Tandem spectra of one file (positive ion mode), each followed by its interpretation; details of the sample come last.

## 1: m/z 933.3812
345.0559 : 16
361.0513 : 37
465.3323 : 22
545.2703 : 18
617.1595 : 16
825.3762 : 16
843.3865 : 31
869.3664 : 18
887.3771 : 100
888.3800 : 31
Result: Precursor loses CH2O2 to 887.3771, CH2O2 + H2O to 869.3664. Formula: undetermined. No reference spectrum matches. Retention 7.2 min.

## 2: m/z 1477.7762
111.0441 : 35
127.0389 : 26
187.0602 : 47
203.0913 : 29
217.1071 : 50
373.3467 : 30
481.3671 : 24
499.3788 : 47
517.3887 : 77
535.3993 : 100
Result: Fragments with one fitting formula: 127.0389 C6H7O3+, 111.0441 C6H7O2+. Formula: undetermined. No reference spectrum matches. Retention 6.8 min.

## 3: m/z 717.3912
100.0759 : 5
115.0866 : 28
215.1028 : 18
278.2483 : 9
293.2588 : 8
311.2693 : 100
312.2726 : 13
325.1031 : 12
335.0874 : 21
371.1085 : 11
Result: Fragments with one fitting formula: 115.0866 C5H11N2O+, 100.0759 C5H10NO+. Ranked ion formulas (unconfirmed): C33H57N4O13+ (score 0.27, explains 94%). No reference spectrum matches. Retention 6.4 min.

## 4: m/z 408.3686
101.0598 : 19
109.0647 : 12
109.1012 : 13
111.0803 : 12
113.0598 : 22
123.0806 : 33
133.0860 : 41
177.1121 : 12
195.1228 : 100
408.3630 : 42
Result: [M+NH4]+ of C22H46O5; a weak lead is 2-[2-[2-(2-tetradecoxyethoxy)ethoxy]ethoxy]ethanol, CCCCCCCCCCCCCCOCCOCCOCCOCCO or something close to it. Retention 7.9 min.
Possible structures for C22H46O5 [M+NH4]+ (probability): 2-[2-[2-(2-tetradecoxyethoxy)ethoxy]ethoxy]ethanol, CCCCCCCCCCCCCCOCCOCCOCCOCCO (63%); none of these (37%)

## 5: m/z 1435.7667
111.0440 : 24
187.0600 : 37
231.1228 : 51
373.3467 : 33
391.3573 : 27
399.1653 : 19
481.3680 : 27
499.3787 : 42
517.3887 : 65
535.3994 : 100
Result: Fragments with one fitting formula: 111.0440 C6H7O2+. Formula: undetermined. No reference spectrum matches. Retention 6.6 min.

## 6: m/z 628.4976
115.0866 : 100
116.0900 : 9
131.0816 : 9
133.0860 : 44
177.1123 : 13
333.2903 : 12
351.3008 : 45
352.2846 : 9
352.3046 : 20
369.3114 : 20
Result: Ion formula probably C32H70NO10+. A better scan would help confirm this. Retention 8.2 min.

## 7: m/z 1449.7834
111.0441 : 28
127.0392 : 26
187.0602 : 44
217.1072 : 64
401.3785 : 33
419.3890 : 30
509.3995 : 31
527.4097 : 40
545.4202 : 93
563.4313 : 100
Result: Ion formula probably C71H109N12O20+. A better scan would help confirm this. Retention 6.6 min.

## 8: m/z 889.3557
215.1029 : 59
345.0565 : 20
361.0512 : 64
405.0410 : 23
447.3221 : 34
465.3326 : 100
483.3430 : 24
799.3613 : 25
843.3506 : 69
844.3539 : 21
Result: Precursor loses CH2O2 to 843.3506. Formula: undetermined. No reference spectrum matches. Retention 7.1 min.

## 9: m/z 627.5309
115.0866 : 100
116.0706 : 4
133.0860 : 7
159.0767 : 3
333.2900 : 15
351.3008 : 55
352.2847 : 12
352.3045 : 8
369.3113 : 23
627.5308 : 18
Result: Ion C36H71N2O6+, likely [M+H]+ of C36H70N2O6; structure open. Likely class: Carboxylic acids and derivatives. Retention 8.2 min.

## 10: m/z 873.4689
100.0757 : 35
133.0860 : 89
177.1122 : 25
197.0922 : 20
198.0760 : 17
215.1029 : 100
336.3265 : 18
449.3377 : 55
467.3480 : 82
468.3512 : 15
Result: Fragments with one fitting formula: 133.0860 C6H13O3+, 100.0757 C5H10NO+. Formula: undetermined. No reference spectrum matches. Retention 7.4 min.

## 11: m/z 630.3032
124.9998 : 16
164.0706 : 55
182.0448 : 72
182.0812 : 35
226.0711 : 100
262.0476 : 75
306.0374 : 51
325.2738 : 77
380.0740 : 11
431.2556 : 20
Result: Ranked ion formulas (unconfirmed): C30H49NO11P+ (score 0.87, explains 94%); C35H45NNaO8+ (score 0.08, explains 94%). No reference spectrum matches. Retention 7.5 min.

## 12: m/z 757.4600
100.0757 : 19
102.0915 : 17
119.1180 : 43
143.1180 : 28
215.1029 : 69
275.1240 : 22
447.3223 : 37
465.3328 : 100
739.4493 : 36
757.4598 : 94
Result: Precursor loses H2O to 739.4493. Fragments with one fitting formula: 143.1180 C7H15N2O+, 119.1180 C5H15N2O+, 102.0915 C5H12NO+, 100.0757 C5H10NO+. Ranked ion formulas (unconfirmed): C37H65N4O12+ (score 0.72, explains 97%). If right, neutral C37H64N4O12, [M+H]+. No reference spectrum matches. Retention 6.5 min.

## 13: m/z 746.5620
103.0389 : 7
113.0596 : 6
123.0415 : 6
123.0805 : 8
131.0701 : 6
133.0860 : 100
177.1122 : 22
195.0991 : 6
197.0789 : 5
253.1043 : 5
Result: Assigned ions: 177.1122 C8H17O4+, 133.0860 C6H13O3+, 123.0805 C8H11O+, 103.0389 C4H7O3+. Ion C37H80NO13+, likely [M+NH4]+ of C37H76O13; structure open. Retention 8.0 min.
Possible structures for C37H76O13 [M+NH4]+ (probability): CCCCCCCCCCCCCOCCOCCOCCOCCOCCOCCOCCOCCOCCOCCOCCOCCO (19%); CC(C)CCCCCCCCCCOCCOCCOCCOCCOCCOCCOCCOCCOCCOCCOCCOCCO (5%); none of these (76%)

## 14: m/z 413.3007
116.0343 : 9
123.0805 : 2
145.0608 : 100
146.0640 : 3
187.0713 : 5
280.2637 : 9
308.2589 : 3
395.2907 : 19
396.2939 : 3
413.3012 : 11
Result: Precursor loses H2O to 395.2907. Ion formula probably C22H41N2O5+. A better scan would help confirm this. Retention 7.4 min.

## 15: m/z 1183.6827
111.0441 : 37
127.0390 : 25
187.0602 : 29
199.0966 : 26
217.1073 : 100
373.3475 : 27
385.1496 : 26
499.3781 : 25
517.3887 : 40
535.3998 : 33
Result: [M+H]+ of C58H102O24; a weak lead is CCCCCCCCCCCC(=O)OC1C(OC2C(C)OC3OC4C(OC(CCCCC)CCCCCCCCCC(=O)OC3C2O)OC(C)C(O)C4O)OC(C)C(OC2OC(C)C(O)C(O)C2O)C1OC1OC(CO)C(O)C(O)C1O or something close to it. Retention 7.5 min.

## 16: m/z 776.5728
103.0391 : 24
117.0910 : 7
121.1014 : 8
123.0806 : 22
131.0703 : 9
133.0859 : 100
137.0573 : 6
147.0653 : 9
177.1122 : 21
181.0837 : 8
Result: Peaks explained: 177.1122 C8H17O4+, 147.0653 C6H11O4+, 133.0859 C6H13O3+, 131.0703 C6H11O3+, 123.0806 C8H11O+, 103.0391 C4H7O3+. Ion formula probably C38H82NO14+. Retention 7.7 min.
Possible structures for C38H78O14 [M+NH4]+ (probability): CCCCCCCCCCCCOCCOCCOCCOCCOCCOCCOCCOCCOCCOCCOCCOCCOCCO (33%); none of these (67%)

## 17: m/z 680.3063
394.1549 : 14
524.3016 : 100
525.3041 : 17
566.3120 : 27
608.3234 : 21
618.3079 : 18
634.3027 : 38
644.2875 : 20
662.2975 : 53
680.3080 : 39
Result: Precursor loses H2O to 662.2975. Formula: undetermined. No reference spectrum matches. Retention 7.0 min.

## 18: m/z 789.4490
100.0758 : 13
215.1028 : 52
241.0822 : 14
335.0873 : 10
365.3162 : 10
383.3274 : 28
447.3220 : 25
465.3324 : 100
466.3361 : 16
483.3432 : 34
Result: Fragments with one fitting formula: 100.0758 C5H10NO+. Formula: undetermined. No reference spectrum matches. Retention 7.1 min.

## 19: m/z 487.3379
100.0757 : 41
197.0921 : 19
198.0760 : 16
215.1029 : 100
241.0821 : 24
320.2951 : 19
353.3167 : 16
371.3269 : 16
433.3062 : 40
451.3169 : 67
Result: Precursor loses 2 H2O to 451.3169, 3 H2O to 433.3062. Fragments: 451.3169 C25H43N2O5+, 433.3062 C25H41N2O4+, 241.0821 C10H13N2O5+, 215.1029 C9H15N2O4+, 197.0921 C9H13N2O3+, 100.0757 C5H10NO+. Ion C25H47N2O7+, likely [M+H]+ of C25H46N2O7; structure open. Retention 7.2 min.

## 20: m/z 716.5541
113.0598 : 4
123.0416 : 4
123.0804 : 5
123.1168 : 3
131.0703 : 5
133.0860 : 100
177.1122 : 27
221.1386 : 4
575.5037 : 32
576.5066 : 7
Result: Ion C36H78NO12+, likely [M+NH4]+ of C36H74O12; structure open. A better scan would help confirm this. Retention 8.2 min.
Possible structures for C36H74O12 [M+NH4]+ (probability): CCCCCCCCCCCCCCOCCOCCOCCOCCOCCOCCOCCOCCOCCOCCOCCO (42%); none of these (58%)

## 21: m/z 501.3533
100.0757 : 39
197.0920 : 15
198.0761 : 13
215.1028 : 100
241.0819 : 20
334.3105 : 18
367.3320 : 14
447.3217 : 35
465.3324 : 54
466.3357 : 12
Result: Precursor loses 2 H2O to 465.3324, 3 H2O to 447.3217. Ion C26H49N2O7+, likely [M+H]+ of C26H48N2O7; structure open. Retention 7.4 min.

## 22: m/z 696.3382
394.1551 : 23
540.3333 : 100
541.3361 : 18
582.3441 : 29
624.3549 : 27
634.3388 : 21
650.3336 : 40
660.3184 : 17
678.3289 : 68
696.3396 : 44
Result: Precursor loses H2O to 678.3289, 2 H2O to 660.3184, CH2O2 to 650.3336. Formula: undetermined. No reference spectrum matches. Retention 7.2 min.

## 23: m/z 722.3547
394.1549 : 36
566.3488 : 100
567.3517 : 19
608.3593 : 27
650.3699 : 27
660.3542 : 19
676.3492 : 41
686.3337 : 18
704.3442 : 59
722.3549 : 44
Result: Precursor loses H2O to 704.3442, 2 H2O to 686.3337, CH2O2 to 676.3492. Formula: undetermined. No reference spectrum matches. Retention 7.7 min.

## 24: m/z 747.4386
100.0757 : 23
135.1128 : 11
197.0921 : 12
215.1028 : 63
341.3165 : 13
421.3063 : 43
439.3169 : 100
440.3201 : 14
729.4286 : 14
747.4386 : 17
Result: Precursor loses H2O to 729.4286. Fragments with one fitting formula: 135.1128 C5H15N2O2+, 100.0757 C5H10NO+. Ranked ion formulas (unconfirmed): C35H63N4O13+ (score 0.24, explains 100%). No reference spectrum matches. Retention 6.5 min.

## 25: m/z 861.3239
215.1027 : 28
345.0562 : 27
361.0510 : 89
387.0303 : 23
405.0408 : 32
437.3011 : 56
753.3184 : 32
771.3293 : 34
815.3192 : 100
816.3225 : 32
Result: Precursor loses CH2O2 to 815.3192. Formula: undetermined. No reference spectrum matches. Retention 6.4 min.

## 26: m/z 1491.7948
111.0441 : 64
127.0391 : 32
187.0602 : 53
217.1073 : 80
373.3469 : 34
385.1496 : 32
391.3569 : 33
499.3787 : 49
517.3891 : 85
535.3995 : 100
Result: Fragments with one fitting formula: 127.0391 C6H7O3+, 111.0441 C6H7O2+. Formula: undetermined. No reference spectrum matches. Retention 7.0 min.

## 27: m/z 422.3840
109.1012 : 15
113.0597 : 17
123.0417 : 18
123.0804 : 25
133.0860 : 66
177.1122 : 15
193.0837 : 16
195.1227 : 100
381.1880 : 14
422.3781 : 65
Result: Fragments with one fitting formula: 133.0860 C6H13O3+, 123.0804 C8H11O+, 113.0597 C6H9O2+, 109.1012 C8H13+. Formula: undetermined. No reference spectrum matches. Retention 8.1 min.

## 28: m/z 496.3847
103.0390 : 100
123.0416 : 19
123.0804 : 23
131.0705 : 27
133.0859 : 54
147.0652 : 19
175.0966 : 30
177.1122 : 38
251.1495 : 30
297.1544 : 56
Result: Assigned ions: 297.1544 C12H25O8+, 103.0390 C4H7O3+. Ion C25H54NO8+, likely [M+NH4]+ of C25H50O8; structure open. Retention 8.0 min.

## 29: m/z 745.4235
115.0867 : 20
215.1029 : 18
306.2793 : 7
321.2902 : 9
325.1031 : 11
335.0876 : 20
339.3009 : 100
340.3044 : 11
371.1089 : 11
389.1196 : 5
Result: Fragments with one fitting formula: 115.0867 C5H11N2O+. Ranked ion formulas (unconfirmed): C35H61N4O13+ (score 0.19, explains 94%). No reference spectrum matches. Retention 7.1 min.

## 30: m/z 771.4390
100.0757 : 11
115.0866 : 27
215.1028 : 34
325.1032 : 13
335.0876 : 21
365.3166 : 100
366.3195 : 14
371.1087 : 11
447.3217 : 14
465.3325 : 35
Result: Fragments with one fitting formula: 115.0866 C5H11N2O+, 100.0757 C5H10NO+. Formula: undetermined. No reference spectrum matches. Retention 7.2 min.

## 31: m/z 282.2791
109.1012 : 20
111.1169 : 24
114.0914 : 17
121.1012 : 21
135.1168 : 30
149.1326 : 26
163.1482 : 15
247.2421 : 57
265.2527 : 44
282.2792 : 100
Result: Precursor loses NH3 to 265.2527, H2O + NH3 to 247.2421. Fragment formulas: 265.2527 C18H33O+, 247.2421 C18H31+, 149.1326 C11H17+, 135.1168 C10H15+. A weak lead: FA 18:1 amide, C18H35NO, [M+H]+. Retention 8.3 min.

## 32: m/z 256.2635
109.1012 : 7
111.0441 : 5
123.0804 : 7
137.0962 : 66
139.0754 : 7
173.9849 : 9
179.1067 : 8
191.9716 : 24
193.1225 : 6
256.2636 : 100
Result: Ion formula probably C16H34NO+. May be an in-source fragment. Retention 8.2 min.

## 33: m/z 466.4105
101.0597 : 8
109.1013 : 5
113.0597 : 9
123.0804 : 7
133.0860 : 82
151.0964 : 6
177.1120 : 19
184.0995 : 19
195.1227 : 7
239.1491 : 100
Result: Ion formula probably C25H56NO6+. Retention 8.1 min.
Possible structures for C25H52O6 [M+NH4]+ (probability): CCCCCCCCCCCCCCCOCCOCCOCCOCCOCCO (22%); CCCCCCCCCCCCCC(C)OCCOCCOCCOCCOCCO (in silico) (3%); none of these (75%)

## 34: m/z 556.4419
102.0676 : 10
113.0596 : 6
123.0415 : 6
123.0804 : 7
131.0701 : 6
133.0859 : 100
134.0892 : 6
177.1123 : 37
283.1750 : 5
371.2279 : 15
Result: Assigned ions: 371.2279 C16H35O9+, 177.1123 C8H17O4+, 133.0859 C6H13O3+. [M+NH4]+ of C28H58O9; a weak lead is Octaethylene glycol monododecyl ether, CCCCCCCCCCCCOCCOCCOCCOCCOCCOCCOCCOCCO or something close to it. Retention 7.8 min.
Possible structures for C28H58O9 [M+NH4]+ (probability): Octaethylene glycol monododecyl ether, CCCCCCCCCCCCOCCOCCOCCOCCOCCOCCOCCOCCO (65%); none of these (35%)

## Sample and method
Species: Chryseobacterium sp. YR485
Instrument: Q Exactive
Study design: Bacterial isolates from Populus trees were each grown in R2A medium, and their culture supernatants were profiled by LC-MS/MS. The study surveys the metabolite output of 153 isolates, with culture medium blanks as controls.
Sample metadata: material: culture supernatant; strain: Chryseobacterium sp. YR485; extract: methanol-water (1:1); medium: R2A; method: C18 reverse phase, positive mode, Q Exactive
Dataset: Populus trees 153 microbial isolates
Tags: Populus tree, Plant-microbiome
Accession: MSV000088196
